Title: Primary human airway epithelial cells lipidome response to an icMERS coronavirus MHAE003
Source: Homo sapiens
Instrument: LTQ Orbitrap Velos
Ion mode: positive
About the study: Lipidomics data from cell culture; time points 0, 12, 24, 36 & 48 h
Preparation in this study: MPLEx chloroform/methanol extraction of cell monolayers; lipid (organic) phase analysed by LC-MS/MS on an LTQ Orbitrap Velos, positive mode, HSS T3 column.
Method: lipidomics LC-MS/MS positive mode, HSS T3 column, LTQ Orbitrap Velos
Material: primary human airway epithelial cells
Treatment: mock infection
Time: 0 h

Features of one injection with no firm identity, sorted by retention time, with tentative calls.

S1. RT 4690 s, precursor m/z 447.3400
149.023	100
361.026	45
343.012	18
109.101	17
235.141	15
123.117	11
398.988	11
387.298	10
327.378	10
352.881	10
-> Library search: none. No confident formula. Low-mass fragments fit 123.117 C9H15+, 109.101 C8H13+.

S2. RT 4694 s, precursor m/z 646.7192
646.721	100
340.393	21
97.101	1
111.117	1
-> Best ion formula, uncertain: C45H92N+.
Peaks: 646.721 = precursor; 340.393 = C23H50N+; 97.101 = C7H13+
Possible structures for C45H91N [M+H]+ (probability): CCCCCCCCC=CCCCCCCCCCCCCN(C)CCCCCCCCCCCCCCCCCCCCCC (in silico) 0.11; other 0.89

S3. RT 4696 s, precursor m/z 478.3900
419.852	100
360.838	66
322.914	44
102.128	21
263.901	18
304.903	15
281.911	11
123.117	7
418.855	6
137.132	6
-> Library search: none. No confident formula. Low-mass fragments fit 137.132 C10H17+, 123.117 C9H15+, 102.128 C6H16N+.

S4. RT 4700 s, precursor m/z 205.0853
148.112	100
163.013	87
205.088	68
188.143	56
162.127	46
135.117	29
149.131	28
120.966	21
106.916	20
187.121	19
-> Best ion formula, uncertain: C12H13O3+. This scan alone may not settle the call.

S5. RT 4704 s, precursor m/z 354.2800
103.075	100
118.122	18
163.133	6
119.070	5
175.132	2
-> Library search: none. No confident formula. Low-mass fragments fit 163.133 C8H19O3+, 119.070 C5H11O3+, 118.122 C6H16NO+.

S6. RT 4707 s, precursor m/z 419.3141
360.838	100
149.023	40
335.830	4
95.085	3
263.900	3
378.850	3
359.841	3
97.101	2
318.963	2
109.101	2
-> Ion C26H43O4+, likely [M+H]+ of C26H42O4; structure open. Some main peaks are unassigned, so the spectrum may be mixed.

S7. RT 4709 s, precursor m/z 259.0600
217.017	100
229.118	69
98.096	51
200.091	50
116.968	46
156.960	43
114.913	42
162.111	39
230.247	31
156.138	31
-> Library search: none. No confident formula. Low-mass fragments fit 98.096 C6H12N+.

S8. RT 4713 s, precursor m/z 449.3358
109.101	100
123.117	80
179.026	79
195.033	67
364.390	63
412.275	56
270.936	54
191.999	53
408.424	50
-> Best ion formula, uncertain: C26H45N2O4+.
